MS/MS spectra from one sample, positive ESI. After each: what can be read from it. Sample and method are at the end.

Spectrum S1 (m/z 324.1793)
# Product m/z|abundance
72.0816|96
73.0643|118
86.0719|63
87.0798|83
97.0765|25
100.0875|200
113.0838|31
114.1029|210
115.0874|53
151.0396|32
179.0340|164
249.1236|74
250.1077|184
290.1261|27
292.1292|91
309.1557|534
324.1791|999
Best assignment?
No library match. No formula scored well. Fragments with one fitting formula: 114.1029 C5H12N3+, 100.0875 C4H10N3+. Energy setting: 27.5.

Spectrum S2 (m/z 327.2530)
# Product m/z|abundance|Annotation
55.0551|145|C4H7+
67.0551|506|C5H7+
69.0708|263|C5H9+
71.0501|168|C4H7O+
79.0551|194|C6H7+
81.0707|695|C6H9+
83.0863|144|C6H11+
85.0652|122|C5H9O+
91.0546|109|C7H7+
93.0705|324|C7H9+
95.0861|599|C7H11+
107.0860|260|C8H11+
109.1017|305|C8H13+
121.1015|398|C9H13+
133.1013|147|C10H13+
135.1169|266|C10H15+
277.2160|132|C18H29O2+
327.2527|999|precursor
Which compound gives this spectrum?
C19H35O4+; most likely C19H34O4 as [M+H]+. No structure assigned. Class: Fatty Acyls. Confidence 0.81. Energy setting: 27.5.

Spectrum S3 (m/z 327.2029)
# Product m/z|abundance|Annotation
70.0660|49|C4H8N+
72.0816|460|C4H10N+
84.0563|278|C3H6N3+
84.0813|26|C5H10N+
101.0087|22|
119.0192|73|
138.1024|19|C7H12N3+
182.0924|36|C8H12N3O2+
197.0298|20|
238.1183|100|C11H16N3O3+
256.1291|354|C11H18N3O4+
309.1926|21|C15H25N4O3+
310.1762|23|C15H24N3O4+
327.2027|999|precursor
What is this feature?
C15H27N4O4+; most likely C15H26N4O4 as [M+H]+. No structure assigned. Confidence 0.84. Energy setting: 27.5.

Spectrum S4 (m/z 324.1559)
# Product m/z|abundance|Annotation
69.0455|95|C3H5N2+
74.0609|361|C3H8NO+
85.0656|86|C5H9O+
86.0607|267|C4H8NO+
88.0400|130|C3H6NO2+
96.0449|93|C5H6NO+
113.0713|252|C5H9N2O+
120.0810|999|C8H10N+
120.9956|114|
127.0756|80|C7H11O2+
131.0816|366|C5H11N2O2+
138.0220|129|
159.0764|363|C6H11N2O3+
166.0863|625|C9H12NO2+
201.0944|141|
207.1128|270|C11H15N2O2+
235.1079|93|C12H15N2O3+
306.1410|167|
What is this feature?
Tentatively Gly-Thr-Phe, CC(O)C(NC(=O)CN)C(=O)NC(Cc1ccccc1)C(=O)O or a related isomer (C15H21N3O5, [M+H]+). Class: Carboxylic acids and derivatives. Confidence 0.68. Energy setting: 27.5.
Chance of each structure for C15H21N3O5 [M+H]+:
- Gly-Thr-Phe, CC(O)C(NC(=O)CN)C(=O)NC(Cc1ccccc1)C(=O)O, p=0.68
- something else, p=0.32

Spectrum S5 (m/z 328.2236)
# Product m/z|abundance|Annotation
70.0660|246|C4H8N+
72.0816|598|C4H10N+
86.0972|618|C5H12N+
116.0710|999|C5H10NO2+
185.1651|241|C10H21N2O+
213.1600|266|C11H21N2O2+
Which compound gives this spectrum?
Tentatively Leu-Val-Pro, CC(C)CC(N)C(=O)NC(C(=O)N1CCCC1C(=O)O)C(C)C or a related isomer (C16H29N3O4, [M+H]+). Class: Carboxylic acids and derivatives. Confidence 0.52. Energy setting: 27.5.
Chance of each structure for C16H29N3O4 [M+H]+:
- Ile-Val-Pro, CCC(C)C(N)C(=O)NC(C(=O)N1CCCC1C(=O)O)C(C)C, p=0.10
- Val-Ile-Pro, CCC(C)C(NC(=O)C(N)C(C)C)C(=O)N1CCCC1C(=O)O, p=0.08
- Leu-Val-Pro, CC(C)CC(N)C(=O)NC(C(=O)N1CCCC1C(=O)O)C(C)C, p=0.06
- Val-Leu-Pro, CC(C)CC(NC(=O)C(N)C(C)C)C(=O)N1CCCC1C(=O)O, p=0.04
- something else, p=0.72

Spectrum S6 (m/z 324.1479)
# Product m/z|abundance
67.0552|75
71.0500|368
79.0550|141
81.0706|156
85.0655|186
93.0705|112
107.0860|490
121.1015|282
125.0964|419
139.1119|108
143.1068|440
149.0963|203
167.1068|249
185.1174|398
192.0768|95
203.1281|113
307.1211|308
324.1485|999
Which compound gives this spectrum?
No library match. Formula candidates: C13H26NO6S+, score 0.67; C16H23ClN3O2+, score 0.12. If C13H26NO6S+: fragment formulas: 307.1211 C13H23O6S+, 203.1281 C10H19O4+, 185.1174 C10H17O3+, 167.1068 C10H15O2+, 149.0963 C10H13O+, 143.1068 C8H15O2+, 139.1119 C9H15O+, 125.0964 C8H13O+, 121.1015 C9H13+, 107.0860 C8H11+, 93.0705 C7H9+, 85.0655 C5H9O+, 81.0706 C6H9+, 79.0550 C6H7+, 71.0500 C4H7O+, 67.0552 C5H7+. Neutral losses: NH3 to 307.1211. Energy setting: 27.5.

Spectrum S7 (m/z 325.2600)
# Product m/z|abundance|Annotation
70.0660|48|C4H8N+
72.0451|34|C3H6NO+
72.0816|46|C4H10N+
84.0815|285|C5H10N+
93.0702|46|C7H9+
107.0860|49|C8H11+
112.0759|26|C6H10NO+
114.0917|320|C6H12NO+
115.0869|41|C5H11N2O+
135.1169|35|C10H15+
143.1180|433|C7H15N2O+
157.0971|44|C7H13N2O2+
197.1649|28|C11H21N2O+
265.2275|26|C16H29N2O+
283.2375|41|C16H31N2O2+
307.2493|35|C17H31N4O+
325.2597|999|precursor
What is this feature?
Ion formula probably C17H33N4O2+. Confidence 0.81. Energy setting: 27.5.

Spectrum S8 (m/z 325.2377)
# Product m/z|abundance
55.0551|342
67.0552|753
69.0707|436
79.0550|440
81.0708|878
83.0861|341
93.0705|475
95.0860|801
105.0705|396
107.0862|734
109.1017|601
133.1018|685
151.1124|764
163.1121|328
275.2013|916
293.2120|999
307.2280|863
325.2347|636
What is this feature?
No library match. No formula scored well. Neutral losses: H2O to 307.2280, CH4O to 293.2120. Fragments with one fitting formula: 163.1121 C11H15O+, 151.1124 C10H15O+, 133.1018 C10H13+, 109.1017 C8H13+, 107.0862 C8H11+, 105.0705 C8H9+, 95.0860 C7H11+, 93.0705 C7H9+, 83.0861 C6H11+. Energy setting: 27.5.

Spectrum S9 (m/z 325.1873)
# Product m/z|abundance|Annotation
72.0816|430|C4H10N+
84.0563|246|C3H6N3+
85.0291|55|C4H5O2+
135.0442|37|C8H7O2+
145.0283|47|C9H5O2+
163.0390|346|C9H7O3+
194.0812|58|C10H12NO3+
208.1082|37|C10H14N3O2+
254.1134|669|C11H16N3O4+
308.1607|37|C15H22N3O4+
325.1870|999|precursor
Best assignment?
Ion formula probably C15H25N4O4+. Confidence 0.67. Energy setting: 27.5.

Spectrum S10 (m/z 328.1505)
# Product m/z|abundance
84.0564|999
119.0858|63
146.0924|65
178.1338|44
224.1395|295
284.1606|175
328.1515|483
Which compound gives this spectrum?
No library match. No formula scored well. Neutral losses: CO2 to 284.1606. Fragments with one fitting formula: 146.0924 C5H12N3O2+, 119.0858 C9H11+. Energy setting: 27.5.

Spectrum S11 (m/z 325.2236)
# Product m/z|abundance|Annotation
72.0816|49|C4H10N+
75.0447|32|C3H7O2+
79.0550|68|C6H7+
81.0705|23|C6H9+
85.0293|49|C4H5O2+
97.0291|35|C5H5O2+
107.0860|152|C8H11+
113.1076|130|C6H13N2+
114.0917|544|C6H12NO+
115.0868|49|C5H11N2O+
125.0964|24|C8H13O+
131.1181|151|C6H15N2O+
135.0807|91|C9H11O+
156.1131|101|C7H14N3O+
173.1402|61|C7H17N4O+
283.2018|60|C15H27N2O3+
325.2238|999|precursor
Annotation?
Ion formula probably C16H29N4O3+. Confidence 0.60. Energy setting: 27.5.

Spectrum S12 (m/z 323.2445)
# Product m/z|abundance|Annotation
70.0660|33|C4H8N+
72.0452|19|C3H6NO+
72.0816|61|C4H10N+
84.0563|39|C3H6N3+
109.1017|21|C8H13+
114.0918|221|C6H12NO+
133.0651|21|C9H9O+
138.1026|22|C7H12N3+
139.1106|20|
192.1138|25|C10H14N3O+
192.1497|47|C11H18N3+
197.1398|131|C9H17N4O+
210.1234|44|C10H16N3O2+
223.1556|21|C11H19N4O+
238.1784|39|C12H22N4O+•
264.1698|37|
305.2333|195|C17H29N4O+
323.2449|999|precursor
What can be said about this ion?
Ion formula probably C17H31N4O2+. Confidence 0.63. Energy setting: 27.5.

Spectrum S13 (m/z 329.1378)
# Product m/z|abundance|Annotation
72.0816|294|C4H10N+
99.0924|65|C5H11N2+
114.1029|125|C5H12N3+
131.1293|73|C5H15N4+
137.0597|93|
141.1136|115|C6H13N4+
149.0595|48|
157.1082|54|C6H13N4O+
163.0391|243|
171.0205|89|C8H8ClO2+
199.0157|70|C9H8ClO3+
222.0877|71|C10H12N3O3+
233.1273|74|
234.1129|142|C13H16NO3+
270.0890|315|C13H17ClNO3+
276.1334|75|
293.1604|165|C14H21N4O3+
329.1372|999|precursor
Identity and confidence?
Ion formula probably C14H22ClN4O3+. Confidence 0.84. Energy setting: 27.5.

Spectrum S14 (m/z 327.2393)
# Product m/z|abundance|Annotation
60.0566|52|
70.0661|50|C4H8N+
83.0499|50|C5H7O+
93.0705|93|C7H9+
95.0860|41|C7H11+
107.0861|59|C8H11+
109.1018|67|C8H13+
114.0916|37|C6H12NO+
116.0709|46|C5H10NO2+
119.0860|14|C9H11+
130.0978|26|C5H12N3O+
137.0964|204|C9H13O+
155.1068|305|C9H15O2+
156.1131|55|
158.0923|14|C6H12N3O2+
173.1398|333|C7H17N4O+
175.1188|53|C6H15N4O2+
327.2392|999|precursor
Identity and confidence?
C16H31N4O3+; most likely C16H30N4O3 as [M+H]+. No structure assigned. Confidence 0.85. Energy setting: 27.5.

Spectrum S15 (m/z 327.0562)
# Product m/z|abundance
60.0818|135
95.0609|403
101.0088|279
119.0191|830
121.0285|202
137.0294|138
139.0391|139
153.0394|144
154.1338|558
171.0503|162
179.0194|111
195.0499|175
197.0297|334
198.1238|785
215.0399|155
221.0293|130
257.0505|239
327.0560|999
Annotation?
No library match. No formula scored well. Fragments with one fitting formula: 95.0609 C5H7N2+. Energy setting: 27.5.

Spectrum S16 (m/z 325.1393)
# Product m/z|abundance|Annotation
69.0343|153|C4H5O+
70.0659|157|C4H8N+
72.0815|171|C4H10N+
81.0342|220|C5H5O+
85.0291|127|C4H5O2+
99.0446|84|C5H7O2+
113.1075|87|C6H13N2+
114.0916|89|C6H12NO+
137.0596|83|C8H9O2+
145.0284|326|C9H5O2+
163.0389|246|C9H7O3+
175.0870|83|C10H11N2O+
177.0546|827|C10H9O3+
191.0815|999|C10H11N2O2+ (piece *n1c(=O)c(=O)[nH]c2cc(C)c(C)cc21)
195.0111|88|
307.1288|280|C15H19N2O5+
307.1656|366|
325.1391|515|precursor
Identity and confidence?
Likely Quinoxalinedione + 2Methyl +, Cc1cc2[nH]c(=O)c(=O)n(CC(O)C(O)C(O)CO)c2cc1C (C15H20N2O6, [M+H]+). Confidence 0.89. Energy setting: 27.5.
Chance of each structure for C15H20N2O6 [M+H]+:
- Quinoxalinedione + 2Methyl +, Cc1cc2[nH]c(=O)c(=O)n(CC(O)C(O)C(O)CO)c2cc1C, p=0.89
- something else, p=0.11

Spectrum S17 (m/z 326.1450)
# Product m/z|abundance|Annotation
69.0344|245|C4H5O+
72.0816|214|
81.0342|153|C5H5O+
85.0291|999|C4H5O2+
87.0084|389|C3H3O3+
97.0290|317|C5H5O2+
99.0446|150|C5H7O2+
105.0188|935|C3H5O4+
109.0288|265|C6H5O2+
127.0392|781|C6H7O3+
145.0497|302|C6H9O4+
159.0292|156|C6H7O5+
163.0391|842|C9H7O3+
164.0424|892|
231.0498|297|C9H11O7+
249.0606|161|C9H13O8+
294.1528|755|
308.1679|180|
What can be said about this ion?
Ion formula probably C12H24NO9+. This spectrum alone may not be enough to confirm it. Confidence 0.63. Energy setting: 27.5.

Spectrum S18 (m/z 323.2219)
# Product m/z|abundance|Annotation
67.0550|437|C5H7+
69.0708|178|C5H9+
79.0551|169|C6H7+
81.0706|874|C6H9+
83.0500|403|C5H7O+
91.0548|191|C7H7+
93.0705|440|C7H9+
95.0860|194|C7H11+
107.0861|199|C8H11+
109.1015|579|C8H13+
133.1013|999|C10H13+
151.1117|598|C10H15O+
183.1381|168|C11H19O2+
193.0497|168|
273.1846|174|C18H25O2+
291.1960|452|C18H27O3+
305.2121|470|C19H29O3+
323.2216|919|precursor
What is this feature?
A weak lead: FA 18:4;O2 methyl ester, C19H30O4, [M+H]+. Confidence 0.50. Energy setting: 27.5.

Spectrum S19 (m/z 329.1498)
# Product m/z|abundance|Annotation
72.0816|119|C4H10N+
163.0390|999|C9H7O3+
234.1124|311|C13H16NO3+
329.1488|497|precursor
Best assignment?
C18H21N2O4+; most likely C18H20N2O4 as [M+H]+. No structure assigned. Confidence 0.73. Energy setting: 27.5.
Chance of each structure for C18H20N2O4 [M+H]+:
- O=Cc1ccn(CCCCNC(=O)C=Cc2ccc(O)c(O)c2)c1, p=0.39
- something else, p=0.61

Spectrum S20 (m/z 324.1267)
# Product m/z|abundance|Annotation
72.0453|451|C3H6NO+
88.0222|40|C3H6NS+
100.0763|999|C5H10NO+
116.0531|44|C5H10NS+
131.0495|45|C9H7O+
191.0706|217|C11H11O3+
324.1267|163|precursor
Best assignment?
C16H22NO4S+; most likely C16H21NO4S as [M+H]+. No structure assigned. Confidence 0.73. Energy setting: 27.5.
Chance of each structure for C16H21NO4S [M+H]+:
- 1-(4-methylsulfonylphenyl)-5-morpholin-4-ylpent-1-en-3-one, CS(=O)(=O)c1ccc(C=CC(=O)CCN2CCOCC2)cc1, p=0.11
- something else, p=0.89

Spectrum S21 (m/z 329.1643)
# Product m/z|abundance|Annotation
84.0563|129|C3H6N3+
96.0562|228|C4H6N3+
110.0717|578|C5H8N3+
114.0919|91|C6H12NO+
122.0715|163|C6H8N3+
137.0599|76|C8H9O2+
139.0575|70|C8H11S+
142.0436|110|C5H8N3S+
148.1122|125|C10H14N+
162.0677|156|C10H10O2+•
177.0548|84|C10H9O3+
190.1339|698|C11H16N3+
208.1444|103|C11H18N3O+
222.1064|90|C11H16N3S+
224.1216|121|C11H18N3S+
297.0762|147|
311.1533|310|C14H23N4O2S+
329.1639|999|precursor
Identity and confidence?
C14H25N4O3S+; most likely C14H24N4O3S as [M+H]+. No structure assigned. Confidence 0.72. Energy setting: 27.5.
Chance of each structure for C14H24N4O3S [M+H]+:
- Cc1nccc(NC2CCC(N(C)COS(C)(=O)=O)CC2)n1, p=0.12
- something else, p=0.88

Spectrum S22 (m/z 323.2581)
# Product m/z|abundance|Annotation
69.0707|972|C5H9+
81.0707|500|C6H9+
83.0863|340|C6H11+
85.0655|218|C5H9O+
95.0860|644|C7H11+
99.0811|285|C6H11O+
107.0861|301|C8H11+
109.1016|417|C8H13+
121.1013|345|C9H13+
135.1170|999|C10H15+
149.1326|871|C11H17+
163.1479|314|C12H19+
177.1638|204|C13H21+
181.1219|191|C11H17O2+
259.2422|293|C19H31+
277.2524|864|C19H33O+
305.2474|624|C20H33O2+
323.2578|999|precursor
Annotation?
C20H35O3+; most likely C20H34O3 as [M+H]+. No structure assigned. Class: Prenol lipids. Confidence 0.87. Energy setting: 27.5.
Chance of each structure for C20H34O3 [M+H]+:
- Imbricatolic Acid, C=C1CCC2C(C)(C(=O)O)CCCC2(C)C1CCC(C)CCO, p=0.13
- something else, p=0.87

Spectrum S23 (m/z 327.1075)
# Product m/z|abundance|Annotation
91.0548|61|C7H7+
95.0497|52|C6H7O+
103.0547|308|C8H7+
121.0650|121|C8H9O+
123.0443|741|C7H7O2+
147.0441|999|C9H7O2+
165.0547|779|C9H9O3+
Identity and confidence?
Tentatively O=C(O)C=Cc1ccccc1OC1OC(CO)C(O)C(O)C1O or a related isomer (C15H18O8, [M+H]+). Class: Organooxygen compounds. Confidence 0.68. Energy setting: 27.5.
Chance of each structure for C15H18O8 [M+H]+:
- O=C(O)C=Cc1ccccc1OC1OC(CO)C(O)C(O)C1O, p=0.68
- O=C(C=Cc1ccccc1O)OC1OC(CO)C(O)C(O)C1O, p=0.04
- something else, p=0.28

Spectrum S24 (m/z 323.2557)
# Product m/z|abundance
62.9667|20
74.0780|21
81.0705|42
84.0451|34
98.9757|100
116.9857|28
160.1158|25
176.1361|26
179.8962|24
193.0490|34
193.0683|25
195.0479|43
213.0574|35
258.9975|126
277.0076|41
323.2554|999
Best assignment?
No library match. No formula scored well. Fragments with one fitting formula: 84.0451 C4H6NO+, 81.0705 C6H9+. Often a marker: 84.0451 (glutamate or glutamine fragment); isomers are possible. Energy setting: 27.5.

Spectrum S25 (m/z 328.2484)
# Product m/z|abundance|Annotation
67.0550|508|C5H7+
69.0707|243|C5H9+
79.0549|503|C6H7+
81.0706|760|C6H9+
91.0551|284|C7H7+
93.0704|999|C7H9+
95.0499|147|C6H7O+
95.0863|190|C7H11+
98.9847|306|
105.0704|291|C8H9+
107.0863|160|C8H11+
119.0858|209|C9H11+
133.1009|292|C10H13+
181.1230|144|C11H17O2+
196.0839|150|
235.1694|181|C15H23O2+
275.2010|683|C18H27O2+
326.0995|148|
What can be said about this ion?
C18H34NO4+; most likely C18H30O4 as [M+NH4]+. No structure assigned. Confidence 0.84. Energy setting: 27.5.

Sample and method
Study organism: Selaginella moellendorffii
Mass spectrometer: Q Exactive
Project: Reference metabolome of Selaginella moellendorffii, several tissues, redundant spectra removed
